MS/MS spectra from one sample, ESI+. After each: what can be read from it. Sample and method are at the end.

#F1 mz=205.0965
"84.9962","4" "90.0503","4" "91.0532","6"[C7H7+ (C4H6N2O2 lost)] "101.0182","18" "102.9696","8" "102.9958","8" "105.0693","4" "115.0540","20"[C9H7+ (C2H6N2O2 lost)]
"117.0583","14" "118.0653","100"[C8H8N+ (piece *c1c[nH]c2ccccc12)] "119.0685","10" "127.0541","5"[C10H7+ (CH6N2O2 lost)] "128.0564","5" "130.0662","17" "132.0812","13"[C9H10N+ (piece *Cc1c[nH]c2ccccc12)] "133.0822","5"
"142.0644","26"[C10H8N+ (CH5NO2 lost)] "143.0745","14" "144.0803","33"[C10H10N+ (CH3NO2 lost)] "145.0059","18" "145.0847","5" "146.0599","82"[C9H8NO+ (C2H5NO lost)] "155.0660","5" "159.0885","13"
"163.0202","6" "170.0585","24" "180.8958","4" "188.0704","20"[C11H10NO2+ (NH3 lost)]
Interpretation: [M+H]+ of C11H12N2O2, probably Tryptophan, NC(Cc1c[nH]c2ccccc12)C(=O)O. Class: Indoles and derivatives. A better scan would help confirm this. Retention 1.2 min.
Structure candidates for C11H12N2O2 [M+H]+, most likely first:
Tryptophan, NC(Cc1c[nH]c2ccccc12)C(=O)O 76%
not listed 24%

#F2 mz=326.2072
"70.0659","41"[C4H8N+] "71.0701","4" "86.0977","14" "98.0604","10"[C5H8NO+] "102.0559","4" "107.0474","4" "111.9911","4" "114.0986","5"
"116.0716","44" "117.0742","4" "126.0283","4" "126.0544","10"[C6H8NO2+] "130.9967","4" "150.0577","5" "155.1539","4"[C9H19N2+ (C7H9NO4 lost)] "165.0569","4"
"183.1482","22"[C10H19N2O+ (C6H9NO3 lost)] "184.1442","4" "187.0225","4" "194.1356","4" "195.1083","4" "211.1022","5" "212.1470","3" "213.1234","100"[C10H17N2O3+ (C6H11NO lost)]
"214.1260","19" "268.0916","4" "286.2875","5" "326.2101","5"[C16H28N3O4+ precursor]
Interpretation: Tentatively Ile-Pro-Pro, CCC(C)C(N)C(=O)N1CCCC1C(=O)N1CCCC1C(=O)O or a related isomer (C16H27N3O4, [M+H]+). A better scan would help confirm this. Retention 1.4 min.
Structure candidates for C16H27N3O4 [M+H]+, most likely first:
Ile-Pro-Pro, CCC(C)C(N)C(=O)N1CCCC1C(=O)N1CCCC1C(=O)O 32%
Leu-Pro-Pro, CC(C)CC(N)C(=O)N1CCCC1C(=O)N1CCCC1C(=O)O 25%
not listed 43%

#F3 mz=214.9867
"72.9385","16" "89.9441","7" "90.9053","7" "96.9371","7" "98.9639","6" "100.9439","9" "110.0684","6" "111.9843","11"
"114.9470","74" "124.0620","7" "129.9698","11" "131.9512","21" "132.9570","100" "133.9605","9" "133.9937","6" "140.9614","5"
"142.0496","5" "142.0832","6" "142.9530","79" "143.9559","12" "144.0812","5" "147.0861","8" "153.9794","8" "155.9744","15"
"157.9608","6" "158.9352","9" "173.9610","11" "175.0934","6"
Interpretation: Likely inorganic or metal-containing ion. Retention 1.8 min.

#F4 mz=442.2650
"70.0666","23" "86.0978","14" "108.0443","14"[C6H6NO+] "112.0527","9" "116.0686","15" "120.0821","19" "124.0861","17"[C6H10N3+] "133.0605","15"[C4H9N2O3+]
"136.0629","14"[C7H8N2O+•] "145.0518","20"[C9H7NO+•] "169.1357","12" "185.1625","13" "186.0336","10" "197.1305","10" "211.1412","10" "212.1036","21"
"213.0860","18"[C9H13N2O4+] "213.1276","10"[C15H17O+] "230.1127","100"[C9H16N3O4+] "231.1174","14" "233.0685","9" "238.1114","7" "244.1303","13" "254.1073","17"
"255.1073","9"[C10H15N4O4+ (C10H21NO2 lost)] "266.1167","7"[C17H16NO2+ (C3H20N4O4 lost)] "318.0620","9" "339.1475","7"
Interpretation: Ion formula probably C20H36N5O6+. Retention 1.8 min.

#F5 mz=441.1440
"92.0514","16" "107.0611","13"[C6H7N2+] "108.0439","36"[C6H6NO+] "118.0657","12"[C8H8N+] "124.0878","42" "134.0619","14" "141.0681","12" "145.0477","13"
"147.0746","26" "156.0118","19"[C6H6NO2S+] "169.1350","12" "184.1093","24" "186.0327","81" "188.0318","13" "196.0624","17" "197.1285","13"[C10H17N2O2+]
"201.1229","13"[C9H17N2O3+] "212.1026","42"[C9H14N3O3+] "213.1210","33" "227.1008","20" "230.1161","19"[C12H14N4O+•] "238.1081","15"[C12H16NO4+] "244.1290","65"[C10H18N3O4+ (C8H7NO3S lost)] "254.1017","40"[C12H16NO5+ (C6H9N3O2S lost)]
"318.0625","35" "325.1878","20"[C15H25N4O4+ (C3O3S lost)] "327.1671","21" "441.1450","100"[C18H25N4O7S+ precursor]
Interpretation: Ion C18H25N4O7S+, likely [M+H]+ of C18H24N4O7S; structure open. Class: Benzene and substituted derivatives. Retention 2.0 min.
Structure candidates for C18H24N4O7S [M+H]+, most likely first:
Cc1cc(C)nc(NS(=O)(=O)c2ccc(NC3OC(CO)C(O)C(O)C3O)cc2)n1 58%
not listed 42%

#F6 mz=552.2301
"70.0659","7"[C4H8N+] "110.0711","3" "116.0685","5" "136.0755","71"[C8H10NO+] "137.0780","8" "141.0668","4" "159.0749","11" "185.0927","4"
"187.0686","6" "203.1023","100"[C8H15N2O4+] "204.1047","13" "213.1234","9"[C10H17N2O3+] "244.1299","5" "244.1651","4" "247.1215","3" "264.1219","4"
"307.1684","3" "340.2042","3" "366.1646","9"[C17H24N3O6+ (C7H10N2O4 lost)] "367.1696","4" "391.2354","4" "481.2458","3" "499.2654","4"
Interpretation: Tentatively CC(NC(=O)C(N)CC(=O)O)C(=O)NC(Cc1ccc(O)cc1)C(=O)N1CCCC1C(=O)NC(CO)C(=O)O or a related isomer (C24H33N5O10, [M+H]+). Class: Polypeptides. Retention 2.0 min.
Structure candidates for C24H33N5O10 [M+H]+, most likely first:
CC(NC(=O)C(N)CC(=O)O)C(=O)NC(Cc1ccc(O)cc1)C(=O)N1CCCC1C(=O)NC(CO)C(=O)O 52%
not listed 48%

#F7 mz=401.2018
"70.0658","7"[C4H8N+] "72.0815","33"[C4H10N+] "84.0477","4" "110.0683","6" "113.0700","7"[C5H9N2O+] "116.0705","49"[C5H10NO2+] "126.0903","3" "128.0722","6"
"136.0762","3" "138.0535","3" "139.1078","6" "143.1181","6"[C7H15N2O+] "152.0557","3" "155.0821","6"[C7H11N2O2+] "159.0767","100"[C6H11N2O3+] "160.0810","9"
"170.0087","3" "187.0719","48"[C7H11N2O4+] "187.1058","4" "188.0752","6" "199.1079","5"[C9H15N2O3+] "215.1405","12"[C13H17N3+•] "235.1184","5" "241.1183","7"[C11H17N2O4+ (C6H12N2O3 lost)]
"245.1122","3" "247.1387","3" "281.0835","4" "310.1269","3"
Interpretation: Ion C17H29N4O7+, likely [M+H]+ of C17H28N4O7; structure open. Retention 2.1 min.

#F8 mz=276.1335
"70.0651","3" "84.0446","17"[C4H6NO+ (C10H12N2O2 lost)] "84.0799","6"[C5H10N+ (C9H8N2O3 lost)] "91.0527","5" "103.0544","4"[C8H7+ (C6H11N3O3 lost)] "120.0802","100"[C8H10N+ (C6H8N2O3 lost)] "121.0863","6" "131.0497","4"[C9H7O+ (C5H11N3O2 lost)]
"144.0799","4"[C10H10N+ (C4H8N2O3 lost)] "158.0960","4" "173.9590","7" "186.0918","12"[C12H12NO+ (C2H6N2O2 lost)] "211.1102","3" "225.1220","3" "231.1139","11" "232.1162","4"
"246.1113","3"
Interpretation: Tentatively Cyclo(S-Phe-S-Gln), NC(=O)CCC1NC(=O)C(Cc2ccccc2)NC1=O or a related isomer (C14H17N3O3, [M+H]+). Class: Carboxylic acids and derivatives. Retention 2.1 min.
Structure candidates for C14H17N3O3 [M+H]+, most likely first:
Cyclo(S-Phe-S-Gln), NC(=O)CCC1NC(=O)C(Cc2ccccc2)NC1=O 62%
not listed 38%

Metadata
Source: Pseudomonas aeruginosa
Instrument: impact
Setting: static 24-well plate, 37 C
Strain: PAO1
Time: 72 h
Medium: LB
Project: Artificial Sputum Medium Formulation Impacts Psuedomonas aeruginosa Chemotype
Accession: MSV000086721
